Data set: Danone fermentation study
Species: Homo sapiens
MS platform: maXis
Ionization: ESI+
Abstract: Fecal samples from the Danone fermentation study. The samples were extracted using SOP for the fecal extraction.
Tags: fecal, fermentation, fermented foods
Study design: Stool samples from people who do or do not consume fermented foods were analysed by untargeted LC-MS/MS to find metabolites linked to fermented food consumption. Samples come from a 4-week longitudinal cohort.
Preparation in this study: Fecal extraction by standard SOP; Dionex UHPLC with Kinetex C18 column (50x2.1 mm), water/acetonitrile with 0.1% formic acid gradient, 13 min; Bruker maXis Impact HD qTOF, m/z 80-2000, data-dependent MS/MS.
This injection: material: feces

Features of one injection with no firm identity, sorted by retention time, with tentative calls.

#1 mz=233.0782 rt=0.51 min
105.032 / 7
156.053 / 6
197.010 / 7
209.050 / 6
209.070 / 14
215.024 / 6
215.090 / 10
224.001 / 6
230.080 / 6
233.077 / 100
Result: Tentative composition C11H14NaO4+. A better scan would help confirm this.

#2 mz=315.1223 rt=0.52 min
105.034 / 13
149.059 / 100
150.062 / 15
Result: [M+H]+ of C18H18O5; best candidate, uncertain: Diethylene glycol dibenzoate, O=C(OCCOCCOC(=O)c1ccccc1)c1ccccc1.
Candidates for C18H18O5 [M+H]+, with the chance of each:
- Diethylene glycol dibenzoate, O=C(OCCOCCOC(=O)c1ccccc1)c1ccccc1 62%
- something else 38%

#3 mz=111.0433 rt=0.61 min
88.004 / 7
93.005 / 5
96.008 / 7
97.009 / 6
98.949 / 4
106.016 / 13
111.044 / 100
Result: Tentative composition C6H7O2+. A better scan would help confirm this.

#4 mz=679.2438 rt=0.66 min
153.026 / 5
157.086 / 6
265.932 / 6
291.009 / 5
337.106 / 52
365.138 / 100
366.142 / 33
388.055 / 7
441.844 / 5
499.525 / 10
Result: Tentative composition C35H35N8O5S+. A better scan would help confirm this.
Candidates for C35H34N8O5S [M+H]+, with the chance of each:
- [C-]#[N+]C(=Cc1cc2c(s1)-c1ccc(N(C)CCOC(=O)NCc3ccc(COc4nc(N)nc5nc[nH]c45)cc3)cc1C2(C)C)C(=O)OC 19%
- COC(=O)C(C#N)=Cc1cc2c(s1)-c1ccc(N(C)CCOC(=O)NCc3ccc(COc4nc(N)nc5nc[nH]c45)cc3)cc1C2(C)C 8%
- something else 73%

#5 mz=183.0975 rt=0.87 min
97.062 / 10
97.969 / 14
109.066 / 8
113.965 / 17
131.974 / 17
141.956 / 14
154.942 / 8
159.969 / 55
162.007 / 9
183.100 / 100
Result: Likely inorganic or metal-containing ion.

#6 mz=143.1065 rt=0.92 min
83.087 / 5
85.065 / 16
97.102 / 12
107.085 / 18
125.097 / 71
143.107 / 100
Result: Mass differences fit H2O to 125.097, 2 H2O to 107.085, CH2O2 to 97.102. C8H15O2+; most likely C8H14O2 as [M+H]+. No structure assigned.

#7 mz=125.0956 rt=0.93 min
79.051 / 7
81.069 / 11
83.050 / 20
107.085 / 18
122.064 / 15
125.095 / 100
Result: Mass differences fit H2O to 107.085. Tentative composition C8H13O+.

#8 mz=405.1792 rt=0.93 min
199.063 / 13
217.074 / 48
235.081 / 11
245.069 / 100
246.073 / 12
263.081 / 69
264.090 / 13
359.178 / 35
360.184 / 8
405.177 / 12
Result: Tentative composition C24H25N2O4+. A better scan would help confirm this.
